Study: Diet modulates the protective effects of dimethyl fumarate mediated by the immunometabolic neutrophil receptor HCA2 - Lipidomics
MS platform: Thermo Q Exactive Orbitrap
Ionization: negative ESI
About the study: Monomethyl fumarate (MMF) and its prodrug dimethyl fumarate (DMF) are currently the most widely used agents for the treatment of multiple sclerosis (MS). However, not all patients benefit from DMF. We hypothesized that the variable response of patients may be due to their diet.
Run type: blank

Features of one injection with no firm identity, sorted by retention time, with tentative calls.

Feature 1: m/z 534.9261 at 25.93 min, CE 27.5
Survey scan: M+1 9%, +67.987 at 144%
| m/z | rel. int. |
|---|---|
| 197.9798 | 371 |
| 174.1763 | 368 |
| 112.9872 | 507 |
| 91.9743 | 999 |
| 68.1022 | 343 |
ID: Reads as inorganic or metal-containing ion. (p = 0.65)

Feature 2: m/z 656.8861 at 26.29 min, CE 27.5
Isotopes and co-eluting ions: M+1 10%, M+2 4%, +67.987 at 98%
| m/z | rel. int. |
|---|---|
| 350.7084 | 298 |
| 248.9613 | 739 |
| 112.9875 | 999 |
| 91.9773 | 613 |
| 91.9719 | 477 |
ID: Reads as inorganic or metal-containing ion. (p = 0.80)

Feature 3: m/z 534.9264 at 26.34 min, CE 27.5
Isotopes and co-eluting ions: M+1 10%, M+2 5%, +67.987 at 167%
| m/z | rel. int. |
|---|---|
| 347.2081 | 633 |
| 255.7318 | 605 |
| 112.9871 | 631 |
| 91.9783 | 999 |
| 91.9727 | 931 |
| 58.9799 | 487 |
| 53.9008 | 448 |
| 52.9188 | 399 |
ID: Reads as inorganic or metal-containing ion. (p = 0.65)

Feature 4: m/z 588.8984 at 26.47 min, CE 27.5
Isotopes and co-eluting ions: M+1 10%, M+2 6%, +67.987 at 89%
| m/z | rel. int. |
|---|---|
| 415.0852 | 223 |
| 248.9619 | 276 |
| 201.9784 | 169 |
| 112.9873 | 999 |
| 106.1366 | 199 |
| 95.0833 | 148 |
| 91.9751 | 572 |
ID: Reads as inorganic or metal-containing ion. This scan alone may not settle the call. (p = 0.78)

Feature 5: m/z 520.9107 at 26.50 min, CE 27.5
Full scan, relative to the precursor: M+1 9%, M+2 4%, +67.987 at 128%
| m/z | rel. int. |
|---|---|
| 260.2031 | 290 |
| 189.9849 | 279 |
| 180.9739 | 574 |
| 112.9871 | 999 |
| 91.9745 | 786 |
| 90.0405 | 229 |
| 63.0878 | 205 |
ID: Reads as inorganic or metal-containing ion. (p = 0.80)

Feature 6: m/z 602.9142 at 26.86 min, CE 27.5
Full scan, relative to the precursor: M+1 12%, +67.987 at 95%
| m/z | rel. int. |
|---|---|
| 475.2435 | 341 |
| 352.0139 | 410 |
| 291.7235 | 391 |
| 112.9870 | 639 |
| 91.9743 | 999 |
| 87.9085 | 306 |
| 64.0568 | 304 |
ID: Reads as inorganic or metal-containing ion. (p = 0.65)

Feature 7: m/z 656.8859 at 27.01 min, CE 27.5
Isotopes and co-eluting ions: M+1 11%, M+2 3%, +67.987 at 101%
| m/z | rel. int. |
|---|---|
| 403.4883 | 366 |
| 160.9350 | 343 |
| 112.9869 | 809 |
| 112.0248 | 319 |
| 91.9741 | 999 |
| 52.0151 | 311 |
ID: Reads as inorganic or metal-containing ion. This scan alone may not settle the call. (p = 0.78)

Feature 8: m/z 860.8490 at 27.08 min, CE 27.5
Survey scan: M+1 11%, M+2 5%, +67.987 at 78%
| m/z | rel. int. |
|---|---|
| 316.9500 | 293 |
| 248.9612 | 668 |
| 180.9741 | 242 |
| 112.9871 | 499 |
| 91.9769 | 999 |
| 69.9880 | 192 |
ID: Reads as salt cluster ion (C13H13O26Na12-). (p = 0.59)

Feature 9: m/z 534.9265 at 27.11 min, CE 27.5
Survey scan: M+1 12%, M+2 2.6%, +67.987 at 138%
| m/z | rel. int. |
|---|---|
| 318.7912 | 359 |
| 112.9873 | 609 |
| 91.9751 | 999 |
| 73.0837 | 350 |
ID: Reads as inorganic or metal-containing ion. (p = 0.65)

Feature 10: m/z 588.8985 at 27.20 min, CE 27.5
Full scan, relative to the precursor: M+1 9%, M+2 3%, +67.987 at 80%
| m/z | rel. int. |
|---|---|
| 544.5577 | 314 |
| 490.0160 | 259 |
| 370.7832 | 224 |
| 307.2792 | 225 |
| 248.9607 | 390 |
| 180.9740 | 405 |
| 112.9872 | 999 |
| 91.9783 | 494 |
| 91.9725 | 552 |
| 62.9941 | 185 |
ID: Reads as inorganic or metal-containing ion. (p = 0.80)

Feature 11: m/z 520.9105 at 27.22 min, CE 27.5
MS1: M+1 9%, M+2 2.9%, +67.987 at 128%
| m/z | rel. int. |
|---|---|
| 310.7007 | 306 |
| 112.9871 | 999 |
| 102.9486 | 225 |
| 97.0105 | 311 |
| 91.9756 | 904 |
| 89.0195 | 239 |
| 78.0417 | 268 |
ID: Reads as inorganic or metal-containing ion. (p = 0.65)

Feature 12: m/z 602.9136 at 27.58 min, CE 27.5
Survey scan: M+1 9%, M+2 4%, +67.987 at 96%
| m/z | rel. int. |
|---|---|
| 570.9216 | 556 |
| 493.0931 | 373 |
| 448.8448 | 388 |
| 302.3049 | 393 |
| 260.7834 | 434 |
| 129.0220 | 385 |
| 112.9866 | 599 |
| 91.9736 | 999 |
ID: Reads as inorganic or metal-containing ion. (p = 0.65)

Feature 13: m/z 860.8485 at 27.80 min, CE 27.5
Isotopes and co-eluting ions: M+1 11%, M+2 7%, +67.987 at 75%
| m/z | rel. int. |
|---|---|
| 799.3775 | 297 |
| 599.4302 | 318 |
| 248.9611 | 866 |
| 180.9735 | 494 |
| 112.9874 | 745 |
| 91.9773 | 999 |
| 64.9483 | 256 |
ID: Reads as salt cluster ion (C13H9O22F6Na10-). (p = 0.54)

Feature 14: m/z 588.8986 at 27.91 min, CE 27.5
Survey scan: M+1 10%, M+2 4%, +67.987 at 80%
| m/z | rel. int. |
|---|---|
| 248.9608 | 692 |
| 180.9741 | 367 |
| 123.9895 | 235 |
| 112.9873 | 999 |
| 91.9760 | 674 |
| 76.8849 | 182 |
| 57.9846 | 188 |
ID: Reads as inorganic or metal-containing ion. (p = 0.80)

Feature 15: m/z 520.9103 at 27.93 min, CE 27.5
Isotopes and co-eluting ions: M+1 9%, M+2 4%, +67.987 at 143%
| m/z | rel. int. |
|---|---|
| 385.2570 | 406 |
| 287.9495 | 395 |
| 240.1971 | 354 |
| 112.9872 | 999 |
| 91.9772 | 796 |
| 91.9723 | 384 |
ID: Reads as inorganic or metal-containing ion. This scan alone may not settle the call. (p = 0.78)
